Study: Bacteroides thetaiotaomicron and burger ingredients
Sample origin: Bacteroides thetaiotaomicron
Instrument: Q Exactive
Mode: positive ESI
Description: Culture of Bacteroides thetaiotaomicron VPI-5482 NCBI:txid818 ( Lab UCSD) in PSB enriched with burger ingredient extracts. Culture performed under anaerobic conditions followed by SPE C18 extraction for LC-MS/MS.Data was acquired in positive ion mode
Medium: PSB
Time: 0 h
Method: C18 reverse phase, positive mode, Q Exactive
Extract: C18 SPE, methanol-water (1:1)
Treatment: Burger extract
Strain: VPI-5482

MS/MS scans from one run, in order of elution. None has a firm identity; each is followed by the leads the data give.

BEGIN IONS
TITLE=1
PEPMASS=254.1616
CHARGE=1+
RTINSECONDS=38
254.1615 100 precursor
195.1130 75 C10H15N2O2+ (loss of CH5N3)
189.9765 14
194.1292 14 C10H16N3O+ (loss of CH4N2O)
130.9633 6
167.1179 6 C9H15N2O+ (loss of C2H5N3O)
237.1346 5 C11H17N4O2+ (loss of NH3)
70.0655 4 C4H8N+ (loss of C7H12N4O2)
148.9735 4
125.0708 2
120.0809 2
166.1341 2
86.0968 2
110.0712 2
212.9927 2
84.0808 2
207.9876 1
171.9657 1
129.1020 1
72.0811 1
84.0447 1
212.1388 1
213.1596 1
98.0602 1
136.0758 1
84.9785 1
119.0205 1
70.9800 1
END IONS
Tentatively Verpacamide A, NC(N)=NCCCC1NC(=O)C2CCCN2C1=O or a related isomer (C11H19N5O2, [M+H]+). Likely class: Carboxylic acids and derivatives.
Structure candidates for C11H19N5O2 [M+H]+, most likely first: Verpacamide A, NC(N)=NCCCC1NC(=O)C2CCCN2C1=O, p=66%; other, p=34%

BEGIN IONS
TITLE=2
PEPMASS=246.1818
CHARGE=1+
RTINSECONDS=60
84.0810 100 C5H10N+ (loss of C6H14N2O3)
147.1129 92 C6H15N2O2+ (loss of C5H9NO)
129.1023 83 C6H13N2O+ (loss of C5H11NO2)
246.1824 78 precursor
72.0811 56 C4H10N+ (loss of C7H14N2O3)
130.0864 54 C6H12NO2+ (loss of C5H12N2O)
175.1192 51
70.0655 40 C4H8N+ (loss of C7H16N2O3)
158.0927 22 C6H12N3O2+ (loss of C5H12O)
229.1304 17
114.0664 17 C4H8N3O+ (loss of C7H16O2)
229.1557 15 C11H21N2O3+ (loss of NH3)
60.0561 13
116.0705 12 C5H10NO2+ (loss of C6H14N2O)
228.1705 9 C11H22N3O2+ (loss of H2O)
186.1239 8 C8H16N3O2+ (loss of C3H8O)
115.0868 8 C5H11N2O+ (loss of C6H13NO2)
112.0874 7 C5H10N3+ (loss of C6H14O3)
187.1088 7 C8H15N2O3+ (loss of C3H9N)
74.0607 6 C3H8NO+ (loss of C8H16N2O2)
100.0762 5 C5H10NO+ (loss of C6H14N2O2)
110.0718 5 C5H8N3+ (loss of C6H16O3)
101.1077 5 C5H13N2+ (loss of C6H11NO3)
126.0531 5
55.0551 4
211.1208 4
157.1095 3
60.0451 3
END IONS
Tentatively Valyllysine, CC(C)C(N)C(=O)NC(CCCCN)C(=O)O or a related isomer (C11H23N3O3, [M+H]+). Likely class: Carboxylic acids and derivatives.
Structure candidates for C11H23N3O3 [M+H]+, most likely first: Valyllysine, CC(C)C(N)C(=O)NC(CCCCN)C(=O)O, p=58%; other, p=42%

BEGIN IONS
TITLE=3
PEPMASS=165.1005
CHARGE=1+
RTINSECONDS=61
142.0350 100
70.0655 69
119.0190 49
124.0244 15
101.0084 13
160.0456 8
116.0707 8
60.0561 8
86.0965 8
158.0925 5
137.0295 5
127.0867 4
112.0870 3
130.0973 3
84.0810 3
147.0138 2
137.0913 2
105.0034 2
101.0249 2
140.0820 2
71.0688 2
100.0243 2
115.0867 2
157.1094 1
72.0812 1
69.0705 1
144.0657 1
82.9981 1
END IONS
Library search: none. No confident formula. Low-mass fragments fit 86.0965 C5H12N+, 70.0655 C4H8N+.

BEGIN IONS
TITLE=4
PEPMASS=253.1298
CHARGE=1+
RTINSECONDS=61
110.0714 100 C5H8N3+ (loss of C6H9NO3)
235.1192 63 C11H15N4O2+ (loss of H2O)
156.0770 17 C6H10N3O2+ (loss of C5H7NO)
116.0707 12 C5H10NO2+ (loss of C6H7N3O)
70.0655 12 C4H8N+ (loss of C7H9N3O3)
253.1305 11 precursor
84.0809 8 C5H10N+ (loss of C6H7N3O3)
129.1024 5 C6H13N2O+ (loss of C5H4N2O2)
72.0811 4 C4H10N+ (loss of C7H7N3O3)
138.0665 4 C6H8N3O+ (loss of C5H9NO2)
86.0603 4
86.0966 3
90.9767 2
83.0607 2
84.0447 2
166.0613 2
162.1029 2
175.1190 2
93.0449 1
102.0552 1
74.0603 1
207.1248 1
60.0447 1
104.1071 1
END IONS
Tentatively Histidylproline, NC(Cc1c[nH]cn1)C(=O)N1CCCC1C(=O)O or a related isomer (C11H16N4O3, [M+H]+). Likely class: Carboxylic acids and derivatives.
Structure candidates for C11H16N4O3 [M+H]+, most likely first: Histidylproline, NC(Cc1c[nH]cn1)C(=O)N1CCCC1C(=O)O, p=54%; Pro-His, O=C(O)C(Cc1cnc[nH]1)NC(=O)C1CCCN1, p=3%; other, p=43%

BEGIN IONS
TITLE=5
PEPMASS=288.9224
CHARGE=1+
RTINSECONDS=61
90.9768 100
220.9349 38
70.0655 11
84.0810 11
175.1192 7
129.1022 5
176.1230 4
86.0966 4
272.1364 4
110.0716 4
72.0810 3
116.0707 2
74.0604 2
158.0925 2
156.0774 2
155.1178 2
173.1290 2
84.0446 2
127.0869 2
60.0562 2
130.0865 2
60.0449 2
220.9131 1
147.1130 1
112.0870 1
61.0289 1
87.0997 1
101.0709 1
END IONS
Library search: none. No confident formula. Low-mass fragments fit 84.0810 C5H10N+, 70.0655 C4H8N+.

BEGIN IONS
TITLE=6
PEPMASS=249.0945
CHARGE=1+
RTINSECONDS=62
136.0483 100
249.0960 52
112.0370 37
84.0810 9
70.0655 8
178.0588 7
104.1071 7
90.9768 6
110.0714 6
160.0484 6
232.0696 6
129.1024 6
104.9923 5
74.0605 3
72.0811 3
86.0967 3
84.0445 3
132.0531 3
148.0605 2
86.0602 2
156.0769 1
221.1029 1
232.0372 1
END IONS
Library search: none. No confident formula. Low-mass fragments fit 129.1024 C6H13N2O+, 110.0714 C5H8N3+, 84.0810 C5H10N+, 70.0655 C4H8N+.

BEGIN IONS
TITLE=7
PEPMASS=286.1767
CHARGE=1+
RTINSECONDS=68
116.0707 100 C5H10NO2+ (loss of C8H14N2O2)
70.0655 83 C4H8N+
127.0866 48 C6H11N2O+ (loss of C7H13NO3)
143.1180 32 C7H15N2O+ (loss of C6H9NO3)
155.0816 24 C7H11N2O2+ (loss of C6H13NO2)
86.0966 22 C5H12N+
72.0811 15 C4H10N+
229.1549 8 C11H21N2O3+ (loss of C2H3NO)
171.1129 7 C8H15N2O2+ (loss of C5H9NO2)
173.0922 7 C7H13N2O3+ (loss of C6H11NO)
286.1776 6 precursor
169.1336 5 C9H17N2O+ (loss of C4H7NO3)
187.1078 4
183.1494 4
197.1285 2
84.0809 2
129.1023 2
112.0869 2
258.1571 2
227.1028 2
84.0446 1
110.0713 1
269.1504 1
181.0973 1
141.1022 1
211.1441 1
189.1235 1
132.1021 1
END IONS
Tentatively Ala-Val-Pro, CC(N)C(=O)NC(C(=O)N1CCCC1C(=O)O)C(C)C or a related isomer (C13H23N3O4, [M+H]+). Likely class: Carboxylic acids and derivatives.
Structure candidates for C13H23N3O4 [M+H]+, most likely first: Ala-Val-Pro, CC(N)C(=O)NC(C(=O)N1CCCC1C(=O)O)C(C)C, p=31%; Val-Ala-Pro, CC(NC(=O)C(N)C(C)C)C(=O)N1CCCC1C(=O)O, p=4%; CC(C)CC(N)C(=O)NCC(=O)N1CCCC1C(=O)O, p=4%; other, p=61%

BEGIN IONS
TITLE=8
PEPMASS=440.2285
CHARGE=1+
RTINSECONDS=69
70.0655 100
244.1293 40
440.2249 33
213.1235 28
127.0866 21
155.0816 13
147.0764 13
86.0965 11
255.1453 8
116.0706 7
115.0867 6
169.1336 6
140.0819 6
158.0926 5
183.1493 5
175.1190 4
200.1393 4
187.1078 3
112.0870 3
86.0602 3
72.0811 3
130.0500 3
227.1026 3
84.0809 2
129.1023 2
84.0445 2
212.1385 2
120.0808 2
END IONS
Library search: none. No confident formula. Low-mass fragments fit 169.1336 C9H17N2O+, 158.0926 C6H12N3O2+, 155.0816 C7H11N2O2+, 147.0764 C5H11N2O3+, 140.0819 C6H10N3O+, 127.0866 C6H11N2O+, 116.0706 C5H10NO2+, 115.0867 C5H11N2O+, 86.0965 C5H12N+, 70.0655 C4H8N+.

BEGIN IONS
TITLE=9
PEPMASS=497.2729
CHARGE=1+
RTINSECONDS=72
230.1138 100 C9H16N3O4+
70.0655 72 C4H8N+
155.0817 43 C7H11N2O2+
127.0867 29 C6H11N2O+
86.0966 12 C5H12N+
213.0872 11 C9H13N2O4+
133.0608 9 C4H9N2O3+
72.0811 5 C4H10N+
187.1081 3
240.1704 3
268.1659 2
85.0287 2
110.0715 2
116.0711 2
244.1291 2
136.0757 2
84.0809 2
497.2751 2 precursor
129.1022 2
86.0603 1
145.0495 1
183.1494 1
250.1563 1
156.0769 1
84.0447 1
120.0811 1
343.1988 1
186.1234 1
END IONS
Tentatively CCC(C)C(NC(=O)C1CCCN1C(=O)CN)C(=O)N1CCCC1C(=O)NC(CC(N)=O)C(=O)O or a related isomer (C22H36N6O7, [M+H]+). Likely class: Polypeptides.
Structure candidates for C22H36N6O7 [M+H]+, most likely first: CCC(C)C(NC(=O)C1CCCN1C(=O)CN)C(=O)N1CCCC1C(=O)NC(CC(N)=O)C(=O)O, p=20%; CC(C)CC(NC(=O)C1CCCN1C(=O)CN)C(=O)N1CCCC1C(=O)NC(CC(N)=O)C(=O)O (in silico), p=6%; other, p=74%

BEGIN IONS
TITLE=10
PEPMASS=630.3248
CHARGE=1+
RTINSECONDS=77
244.1294 100 C10H18N3O4+
70.0655 71 C4H8N+
147.0766 44 C5H11N2O3+
86.0966 23 C5H12N+
129.1025 18 C6H13N2O+
227.1030 14 C10H15N2O4+
120.0810 14 C8H10N+
130.0498 13 C5H8NO3+
86.0603 12 C4H8NO+
286.1031 9 C11H16N3O6+
171.0771 6 C7H11N2O3+
85.0290 6 C4H5O2+
72.0812 6 C4H10N+
391.1976 5 C19H27N4O5+
127.0862 5 C6H11N2O+
84.0808 5 C5H10N+
290.7787 5
102.0997 5
164.0626 4
64.9925 4
END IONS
Ion C30H44N7O8+, likely [M+H]+ of C30H43N7O8; structure open. Likely class: Polypeptides. A better scan would help confirm this.
Structure candidates for C30H43N7O8 [M+H]+, most likely first: NCCCCC(NC(=O)C1CCC(=O)N1)C(=O)NC(Cc1ccccc1)C(=O)N1CCCC1C(=O)NC(CCC(N)=O)C(=O)O (in silico), p=18%; other, p=82%

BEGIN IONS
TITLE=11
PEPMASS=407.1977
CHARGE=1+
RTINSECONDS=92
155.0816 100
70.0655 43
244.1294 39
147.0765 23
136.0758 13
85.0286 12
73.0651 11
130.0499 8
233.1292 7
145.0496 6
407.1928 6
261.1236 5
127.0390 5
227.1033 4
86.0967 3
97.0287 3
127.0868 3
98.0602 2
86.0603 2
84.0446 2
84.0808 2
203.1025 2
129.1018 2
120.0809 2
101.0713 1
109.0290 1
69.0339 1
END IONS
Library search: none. No confident formula. Low-mass fragments fit 155.0816 C7H11N2O2+, 147.0765 C5H11N2O3+, 145.0496 C6H9O4+, 136.0758 C8H10NO+, 130.0499 C5H8NO3+, 85.0286 C4H5O2+, 73.0651 C4H9O+, 70.0655 C4H8N+.

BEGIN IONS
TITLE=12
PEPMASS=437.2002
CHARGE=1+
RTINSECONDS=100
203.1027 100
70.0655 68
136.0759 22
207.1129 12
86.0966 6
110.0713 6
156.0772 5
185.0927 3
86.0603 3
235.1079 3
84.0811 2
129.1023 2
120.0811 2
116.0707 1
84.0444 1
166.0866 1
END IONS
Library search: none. No confident formula. Low-mass fragments fit 136.0759 C8H10NO+, 110.0713 C5H8N3+, 86.0966 C5H12N+, 70.0655 C4H8N+.

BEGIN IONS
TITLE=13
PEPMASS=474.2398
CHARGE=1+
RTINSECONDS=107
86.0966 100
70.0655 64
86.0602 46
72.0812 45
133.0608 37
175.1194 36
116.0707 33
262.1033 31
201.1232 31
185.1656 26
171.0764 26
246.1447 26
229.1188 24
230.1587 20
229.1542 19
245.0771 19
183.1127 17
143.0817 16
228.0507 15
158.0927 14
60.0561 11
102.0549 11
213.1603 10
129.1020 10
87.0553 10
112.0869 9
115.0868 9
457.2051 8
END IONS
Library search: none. No confident formula. Low-mass fragments fit 171.0764 C7H11N2O3+, 158.0927 C6H12N3O2+, 143.0817 C6H11N2O2+, 116.0707 C5H10NO2+, 115.0868 C5H11N2O+, 112.0869 C5H10N3+, 102.0549 C4H8NO2+, 87.0553 C3H7N2O+, 86.0966 C5H12N+, 86.0602 C4H8NO+, 72.0812 C4H10N+, 70.0655 C4H8N+.

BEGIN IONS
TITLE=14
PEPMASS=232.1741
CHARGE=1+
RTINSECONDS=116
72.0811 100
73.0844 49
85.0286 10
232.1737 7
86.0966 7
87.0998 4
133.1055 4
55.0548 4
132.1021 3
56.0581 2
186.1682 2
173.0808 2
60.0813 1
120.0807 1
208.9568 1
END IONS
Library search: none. No confident formula. Low-mass fragments fit 86.0966 C5H12N+, 72.0811 C4H10N+.

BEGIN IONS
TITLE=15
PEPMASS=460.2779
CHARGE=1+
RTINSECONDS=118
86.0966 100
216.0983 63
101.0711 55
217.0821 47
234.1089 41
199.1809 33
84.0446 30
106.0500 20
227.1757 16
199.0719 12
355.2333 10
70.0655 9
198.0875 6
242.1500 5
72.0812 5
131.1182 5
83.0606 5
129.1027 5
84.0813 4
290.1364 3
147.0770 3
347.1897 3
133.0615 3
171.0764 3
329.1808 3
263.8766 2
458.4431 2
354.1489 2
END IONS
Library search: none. No confident formula. Low-mass fragments fit 106.0500 C3H8NO3+, 101.0711 C4H9N2O+, 86.0966 C5H12N+, 84.0446 C4H6NO+, 72.0812 C4H10N+, 70.0655 C4H8N+.
